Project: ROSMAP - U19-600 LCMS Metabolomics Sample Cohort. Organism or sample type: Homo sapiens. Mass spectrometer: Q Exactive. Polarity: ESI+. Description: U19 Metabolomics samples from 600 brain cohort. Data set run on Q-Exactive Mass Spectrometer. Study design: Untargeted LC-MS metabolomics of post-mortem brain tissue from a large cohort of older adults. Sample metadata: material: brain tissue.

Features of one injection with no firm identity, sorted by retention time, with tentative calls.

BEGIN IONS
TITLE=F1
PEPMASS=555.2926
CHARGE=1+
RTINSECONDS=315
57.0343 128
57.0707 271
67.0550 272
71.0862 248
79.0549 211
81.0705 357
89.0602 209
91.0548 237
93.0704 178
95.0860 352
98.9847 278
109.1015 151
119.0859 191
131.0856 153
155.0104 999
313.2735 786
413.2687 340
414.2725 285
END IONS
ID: Best ion formula, uncertain: C25H48O11P+. This ion alone may not settle the call.
Peak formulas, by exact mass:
  57.0343 C3H5O+
  57.0707 C4H9+
  67.0550 C5H7+
  71.0862 C5H11+
  79.0549 C6H7+
  81.0705 C6H9+
  89.0602 C4H9O2+
  91.0548 C7H7+
  93.0704 C7H9+
  95.0860 C7H11+
  98.9847 H4O4P+
  109.1015 C8H13+
  119.0859 C9H11+
  131.0856 C10H11+
  155.0104 C3H8O5P+
  313.2735 C19H37O3+

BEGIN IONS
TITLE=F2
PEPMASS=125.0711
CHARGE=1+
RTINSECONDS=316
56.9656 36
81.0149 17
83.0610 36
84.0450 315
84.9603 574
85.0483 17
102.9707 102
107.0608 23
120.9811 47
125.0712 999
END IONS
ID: Best ion formula, uncertain: C6H9N2O+.

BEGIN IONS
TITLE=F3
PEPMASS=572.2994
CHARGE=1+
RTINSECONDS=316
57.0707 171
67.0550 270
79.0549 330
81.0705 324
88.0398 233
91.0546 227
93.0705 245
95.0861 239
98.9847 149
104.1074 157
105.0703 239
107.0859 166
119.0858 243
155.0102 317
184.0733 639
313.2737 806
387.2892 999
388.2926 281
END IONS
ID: Probably LPS 22:5, C28H46NO9P, as [M+H]+. A better scan would help confirm this.
Peak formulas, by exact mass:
  57.0707 C4H9+
  67.0550 C5H7+
  79.0549 C6H7+
  81.0705 C6H9+
  88.0398 C3H6NO2+
  91.0546 C7H7+
  93.0705 C7H9+
  95.0861 C7H11+
  98.9847 H4O4P+
  104.1074 C5H14NO+
  105.0703 C8H9+
  107.0859 C8H11+
  119.0858 C9H11+
  155.0102 C3H8O5P+
  184.0733 C5H15NO4P+
  313.2737 C19H37O3+
  387.2892 C25H39O3+

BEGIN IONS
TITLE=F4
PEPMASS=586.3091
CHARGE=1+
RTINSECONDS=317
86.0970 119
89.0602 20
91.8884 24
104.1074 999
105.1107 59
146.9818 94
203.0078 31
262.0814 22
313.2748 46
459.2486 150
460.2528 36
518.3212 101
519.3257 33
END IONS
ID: Small ions: 104.1074 C5H14NO+, 86.0970 C5H12N+.

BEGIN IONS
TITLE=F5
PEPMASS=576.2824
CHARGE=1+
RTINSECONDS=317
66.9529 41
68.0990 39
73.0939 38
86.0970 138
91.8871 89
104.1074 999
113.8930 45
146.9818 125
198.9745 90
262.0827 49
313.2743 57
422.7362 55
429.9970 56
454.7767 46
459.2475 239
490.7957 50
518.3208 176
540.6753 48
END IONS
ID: Small ions: 104.1074 C5H14NO+, 86.0970 C5H12N+.

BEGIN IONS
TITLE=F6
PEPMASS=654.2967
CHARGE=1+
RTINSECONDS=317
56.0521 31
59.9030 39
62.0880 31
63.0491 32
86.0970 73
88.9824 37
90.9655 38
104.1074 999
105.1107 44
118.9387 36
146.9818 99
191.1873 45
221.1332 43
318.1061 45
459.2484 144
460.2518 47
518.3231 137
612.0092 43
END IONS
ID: Small ions: 104.1074 C5H14NO+, 86.0970 C5H12N+.

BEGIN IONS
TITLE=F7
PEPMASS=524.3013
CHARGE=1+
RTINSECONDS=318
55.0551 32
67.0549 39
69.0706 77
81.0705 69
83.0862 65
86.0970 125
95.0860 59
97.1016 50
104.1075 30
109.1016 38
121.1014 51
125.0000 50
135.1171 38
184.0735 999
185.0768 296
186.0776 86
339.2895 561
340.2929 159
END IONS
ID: Small ions: 121.1014 C9H13+, 97.1016 C7H13+, 95.0860 C7H11+, 86.0970 C5H12N+, 83.0862 C6H11+, 81.0705 C6H9+.

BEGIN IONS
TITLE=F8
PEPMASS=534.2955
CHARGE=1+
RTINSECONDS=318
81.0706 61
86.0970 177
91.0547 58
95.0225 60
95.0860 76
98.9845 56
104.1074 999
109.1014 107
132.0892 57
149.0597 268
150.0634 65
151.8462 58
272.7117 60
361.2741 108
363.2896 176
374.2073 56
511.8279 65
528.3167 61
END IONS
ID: Probably LPC 16:0, C24H50NO7P, as [M+K]+. This ion alone may not settle the call.
Peak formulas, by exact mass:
  81.0706 C6H9+
  86.0970 C5H12N+
  91.0547 C7H7+
  95.0860 C7H11+
  104.1074 C5H14NO+
  109.1014 C8H13+
  149.0597 C9H9O2+
  361.2741 C23H37O3+
  363.2896 C23H39O3+
